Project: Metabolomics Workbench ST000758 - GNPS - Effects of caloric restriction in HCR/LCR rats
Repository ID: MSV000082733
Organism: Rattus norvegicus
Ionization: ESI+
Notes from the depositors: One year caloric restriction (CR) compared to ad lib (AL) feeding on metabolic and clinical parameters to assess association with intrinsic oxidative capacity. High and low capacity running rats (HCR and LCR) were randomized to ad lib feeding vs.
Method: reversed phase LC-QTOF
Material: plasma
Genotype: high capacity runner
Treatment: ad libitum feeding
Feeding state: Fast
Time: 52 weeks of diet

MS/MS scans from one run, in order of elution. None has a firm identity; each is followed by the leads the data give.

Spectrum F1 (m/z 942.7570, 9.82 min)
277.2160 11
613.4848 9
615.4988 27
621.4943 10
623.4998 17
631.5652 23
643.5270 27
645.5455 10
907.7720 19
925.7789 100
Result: Ion formula C61H100NO6+; adduct and structure open. A better scan would help confirm this.

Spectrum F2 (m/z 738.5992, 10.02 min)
161.1305 2
273.2608 2
285.2591 4
367.3356 5 C27H43+
369.3510 100 C27H45+
370.3561 3
397.3725 2
703.6567 2
721.5729 2
738.6026 53 precursor
Result: [M+NH4]+ of C47H76O5; a weak lead is CCCCCC(O)C=CC1C(O)CC(=O)C1CC=CCCCC(=O)OC1CCC2(C)C(=CCC3C2CCC2(C)C(C(C)CCCC(C)C)CCC32)C1 or something close to it. Likely class: Steroids and steroid derivatives.
Possible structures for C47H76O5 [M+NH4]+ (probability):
- CCCCCC(O)C=CC1C(O)CC(=O)C1CC=CCCCC(=O)OC1CCC2(C)C(=CCC3C2CCC2(C)C(C(C)CCCC(C)C)CCC32)C1, p=30%
- not listed, p=70%

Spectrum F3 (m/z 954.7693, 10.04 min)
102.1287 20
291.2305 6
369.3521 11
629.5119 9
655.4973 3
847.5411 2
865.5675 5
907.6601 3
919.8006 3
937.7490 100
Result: Losses from the precursor: NH3 to 937.7490. By mass alone: 102.1287 C6H16N+.

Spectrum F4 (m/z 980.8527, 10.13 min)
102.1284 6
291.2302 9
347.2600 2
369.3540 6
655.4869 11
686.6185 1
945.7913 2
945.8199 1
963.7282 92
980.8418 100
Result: Best ion formula, uncertain: C63H112NO6+. What was isolated is the M+2 isotope of that ion.

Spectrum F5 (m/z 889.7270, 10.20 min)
59.0633 4
573.4818 9
575.5001 20 C35H68NaO4+
584.8397 5
599.5023 13
601.5209 9
616.9077 4
855.7419 3
872.7464 6
889.7234 100 precursor
Result: Best ion formula, uncertain: C56H98NaO6+.

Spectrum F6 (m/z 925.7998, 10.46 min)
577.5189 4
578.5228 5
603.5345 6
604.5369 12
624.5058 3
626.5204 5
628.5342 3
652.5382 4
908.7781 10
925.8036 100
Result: Ion formula C59H106NO6+; adduct and structure open. What was isolated is the M+1 isotope of that ion.

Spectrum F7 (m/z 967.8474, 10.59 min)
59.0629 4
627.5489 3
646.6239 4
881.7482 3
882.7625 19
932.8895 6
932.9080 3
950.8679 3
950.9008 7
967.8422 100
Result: Best ion formula, uncertain: C61H111N2O6+. This ion alone may not settle the call.

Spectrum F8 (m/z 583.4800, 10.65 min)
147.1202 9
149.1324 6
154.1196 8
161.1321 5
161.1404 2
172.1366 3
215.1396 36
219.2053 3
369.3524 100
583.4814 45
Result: Ranked ion formulas (unconfirmed): C37H63N2O3+ (64% of fragment height). By mass alone: 161.1321 C12H17+, 149.1324 C11H17+.

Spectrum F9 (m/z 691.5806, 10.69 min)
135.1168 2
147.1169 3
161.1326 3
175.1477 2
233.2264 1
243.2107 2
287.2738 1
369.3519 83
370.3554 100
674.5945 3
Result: Ranked ion formulas (unconfirmed): C38H79N2O8+ (93% of fragment height).

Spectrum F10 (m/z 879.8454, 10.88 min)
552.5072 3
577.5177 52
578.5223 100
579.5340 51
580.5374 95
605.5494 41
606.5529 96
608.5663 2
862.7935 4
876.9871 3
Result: Best ion formula, uncertain: C55H111N2O5+. This ion alone may not settle the call.

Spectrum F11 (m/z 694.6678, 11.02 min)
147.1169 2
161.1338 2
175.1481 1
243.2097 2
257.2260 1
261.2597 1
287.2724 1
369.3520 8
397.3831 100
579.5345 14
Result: Ranked ion formulas (unconfirmed): C44H88NO4+ (54% of fragment height).

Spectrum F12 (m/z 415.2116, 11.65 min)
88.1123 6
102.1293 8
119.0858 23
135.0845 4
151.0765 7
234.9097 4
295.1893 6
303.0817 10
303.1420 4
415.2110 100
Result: Best ion formula, uncertain: C24H31O6+.

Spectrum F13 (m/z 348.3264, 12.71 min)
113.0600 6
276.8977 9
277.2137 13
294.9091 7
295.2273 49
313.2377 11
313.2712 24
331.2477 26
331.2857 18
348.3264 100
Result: Best ion formula, uncertain: C23H42NO+.

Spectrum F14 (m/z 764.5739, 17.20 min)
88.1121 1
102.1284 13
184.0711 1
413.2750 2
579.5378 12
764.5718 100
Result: By mass alone: 102.1284 C6H16N+, 88.1121 C5H14N+.

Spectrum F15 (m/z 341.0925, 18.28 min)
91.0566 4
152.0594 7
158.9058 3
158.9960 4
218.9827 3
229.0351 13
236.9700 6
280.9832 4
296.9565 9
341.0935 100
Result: Best ion formula, uncertain: C19H18O4P+.
